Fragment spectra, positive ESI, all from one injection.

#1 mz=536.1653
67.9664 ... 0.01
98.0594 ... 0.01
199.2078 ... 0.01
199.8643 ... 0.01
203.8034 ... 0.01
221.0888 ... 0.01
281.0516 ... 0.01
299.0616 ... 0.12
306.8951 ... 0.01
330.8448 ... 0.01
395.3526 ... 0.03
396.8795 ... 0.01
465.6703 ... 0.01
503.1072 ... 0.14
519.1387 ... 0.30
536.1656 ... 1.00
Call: Reads as siloxane background ion. This scan alone may not settle the call. Elutes at 1492 s.

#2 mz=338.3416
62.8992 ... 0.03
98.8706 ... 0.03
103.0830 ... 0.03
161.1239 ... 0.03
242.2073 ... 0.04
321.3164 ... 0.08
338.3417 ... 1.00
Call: Tentative composition C22H44NO+. Elutes at 1510 s.

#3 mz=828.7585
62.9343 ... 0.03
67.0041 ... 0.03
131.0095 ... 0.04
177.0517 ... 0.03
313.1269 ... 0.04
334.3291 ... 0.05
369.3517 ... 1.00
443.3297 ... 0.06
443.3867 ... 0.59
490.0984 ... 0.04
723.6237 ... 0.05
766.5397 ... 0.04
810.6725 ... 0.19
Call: A weak lead: CE 30:5, C57H94O2, [M+NH4]+. Elutes at 1480 s.

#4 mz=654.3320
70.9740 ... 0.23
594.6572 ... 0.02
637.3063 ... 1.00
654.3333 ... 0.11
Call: Tentatively CC(C)(C)c1ccc(OP2(=O)OCC3(CO2)COP(=O)(Oc2ccc(C(C)(C)C)cc2C(C)(C)C)OC3)c(C(C)(C)C)c1 (C33H50O8P2, [M+NH4]+). This scan alone may not settle the call. Elutes at 1504 s.
Candidates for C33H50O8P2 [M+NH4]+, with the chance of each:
CC(C)(C)c1ccc(OP2(=O)OCC3(CO2)COP(=O)(Oc2ccc(C(C)(C)C)cc2C(C)(C)C)OC3)c(C(C)(C)C)c1 (0.58)
none of these (0.42)

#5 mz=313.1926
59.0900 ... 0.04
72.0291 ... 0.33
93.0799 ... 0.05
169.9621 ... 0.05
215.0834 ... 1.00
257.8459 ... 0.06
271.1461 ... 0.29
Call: Tentative composition C17H30O3P+. This scan alone may not settle the call. Elutes at 1487 s.

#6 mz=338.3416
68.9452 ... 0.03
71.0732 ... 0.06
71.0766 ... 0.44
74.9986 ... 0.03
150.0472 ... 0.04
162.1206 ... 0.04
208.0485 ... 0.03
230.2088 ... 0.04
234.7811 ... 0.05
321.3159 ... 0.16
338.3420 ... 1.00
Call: Ion formula C22H44NO+; adduct and structure open. This scan alone may not settle the call. Elutes at 1488 s.

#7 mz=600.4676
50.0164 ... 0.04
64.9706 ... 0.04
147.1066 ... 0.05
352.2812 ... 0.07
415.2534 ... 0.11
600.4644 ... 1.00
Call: Tentative composition C30H66NO10+. This scan alone may not settle the call. Elutes at 1479 s.

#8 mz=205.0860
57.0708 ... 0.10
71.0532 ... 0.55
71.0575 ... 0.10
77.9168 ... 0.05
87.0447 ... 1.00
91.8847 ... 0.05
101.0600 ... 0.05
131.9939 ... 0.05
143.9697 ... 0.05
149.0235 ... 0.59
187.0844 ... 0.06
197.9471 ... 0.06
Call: Tentatively Monobutyl phthalate, CCCCOC(=O)c1ccccc1C(=O)O (C12H14O4, [M+H-H2O]+). This scan alone may not settle the call. Elutes at 1491 s.
Candidates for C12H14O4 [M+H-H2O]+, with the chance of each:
Monobutyl phthalate, CCCCOC(=O)c1ccccc1C(=O)O (0.62)
none of these (0.38)

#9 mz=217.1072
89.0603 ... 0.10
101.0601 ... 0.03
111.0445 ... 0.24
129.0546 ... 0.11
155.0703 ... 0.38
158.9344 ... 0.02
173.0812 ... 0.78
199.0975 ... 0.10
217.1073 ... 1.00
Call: Tentatively Lactone G (AA-DEG), O=C1CCCCC(=O)OCCOCCO1 (C10H16O5, [M+H]+). This scan alone may not settle the call. Elutes at 1477 s.
Candidates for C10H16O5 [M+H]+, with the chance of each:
Lactone G (AA-DEG), O=C1CCCCC(=O)OCCOCCO1 (0.58)
none of these (0.42)

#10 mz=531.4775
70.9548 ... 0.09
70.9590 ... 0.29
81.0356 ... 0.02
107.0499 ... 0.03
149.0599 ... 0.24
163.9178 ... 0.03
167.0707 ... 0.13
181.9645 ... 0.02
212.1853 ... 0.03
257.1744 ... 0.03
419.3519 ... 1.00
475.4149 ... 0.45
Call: Main product ions: 475.4149 C31H55O3+, 419.3519 C27H47O3+, 167.0707 C9H11O3+, 149.0599 C9H9O2+. Likely Irganox 1076, CCCCCCCCCCCCCCCCCCOC(=O)CCc1cc(C(C)(C)C)c(O)c(C(C)(C)C)c1 or a close isomer (C35H62O3, [M+H]+). Class: Fatty Acyls. Elutes at 1500 s.
Candidates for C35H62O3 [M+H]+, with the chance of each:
Irganox 1076, CCCCCCCCCCCCCCCCCCOC(=O)CCc1cc(C(C)(C)C)c(O)c(C(C)(C)C)c1 (0.37)
none of these (0.63)

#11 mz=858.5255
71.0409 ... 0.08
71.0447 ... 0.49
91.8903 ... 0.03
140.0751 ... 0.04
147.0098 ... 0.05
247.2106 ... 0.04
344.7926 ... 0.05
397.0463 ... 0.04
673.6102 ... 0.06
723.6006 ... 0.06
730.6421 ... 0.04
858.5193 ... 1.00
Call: Ion formula C46H78NNaO10P+; adduct and structure open. This scan alone may not settle the call. Elutes at 1512 s.

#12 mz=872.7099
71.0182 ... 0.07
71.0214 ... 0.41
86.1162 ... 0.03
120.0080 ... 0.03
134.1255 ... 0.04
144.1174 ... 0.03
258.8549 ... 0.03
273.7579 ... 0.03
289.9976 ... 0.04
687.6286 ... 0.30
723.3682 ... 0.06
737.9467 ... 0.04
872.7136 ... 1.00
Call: Tentative composition C50H99NO8P+. This scan alone may not settle the call. Elutes at 1485 s.

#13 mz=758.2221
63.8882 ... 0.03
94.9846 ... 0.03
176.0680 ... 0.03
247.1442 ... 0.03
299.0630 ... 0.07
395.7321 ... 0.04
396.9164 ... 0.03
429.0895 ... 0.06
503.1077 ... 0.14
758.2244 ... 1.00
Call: Reads as siloxane background ion. This scan alone may not settle the call. Elutes at 1504 s.

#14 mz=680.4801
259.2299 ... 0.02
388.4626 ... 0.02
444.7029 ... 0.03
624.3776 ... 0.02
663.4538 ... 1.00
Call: Tentatively Tris(2,4-di-tert-butylphenyl)phosphate, CC(C)(C)c1ccc(OP(=O)(Oc2ccc(C(C)(C)C)cc2C(C)(C)C)Oc2ccc(C(C)(C)C)cc2C(C)(C)C)c(C(C)(C)C)c1 (C42H63O4P, [M+NH4]+). This scan alone may not settle the call. Elutes at 1481 s.
Candidates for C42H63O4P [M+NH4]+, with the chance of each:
Tris(2,4-di-tert-butylphenyl)phosphate, CC(C)(C)c1ccc(OP(=O)(Oc2ccc(C(C)(C)C)cc2C(C)(C)C)Oc2ccc(C(C)(C)C)cc2C(C)(C)C)c(C(C)(C)C)c1 (0.69)
none of these (0.31)

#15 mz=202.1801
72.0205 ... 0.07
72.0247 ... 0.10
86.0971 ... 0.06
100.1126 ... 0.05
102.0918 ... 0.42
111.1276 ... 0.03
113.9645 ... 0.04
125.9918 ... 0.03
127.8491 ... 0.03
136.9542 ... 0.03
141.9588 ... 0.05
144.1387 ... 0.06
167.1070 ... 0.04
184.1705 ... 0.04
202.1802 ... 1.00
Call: Ion formula C11H24NO2+; adduct and structure open. Elutes at 1475 s.
Candidates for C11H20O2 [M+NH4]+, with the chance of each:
Cyclohexyl isovalerate, CC(C)CC(=O)OC1CCCCC1 (0.27)
none of these (0.73)

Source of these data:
Sample origin: Mus musculus
Instrument: Q Exactive
Material: whole brain
Genotype: wild type
Extract: chloroform lipid extract, 3x diluted
Data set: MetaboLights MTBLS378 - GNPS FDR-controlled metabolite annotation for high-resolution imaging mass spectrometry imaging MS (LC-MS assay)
Keywords: GNPS Metabolomics MetaboLights
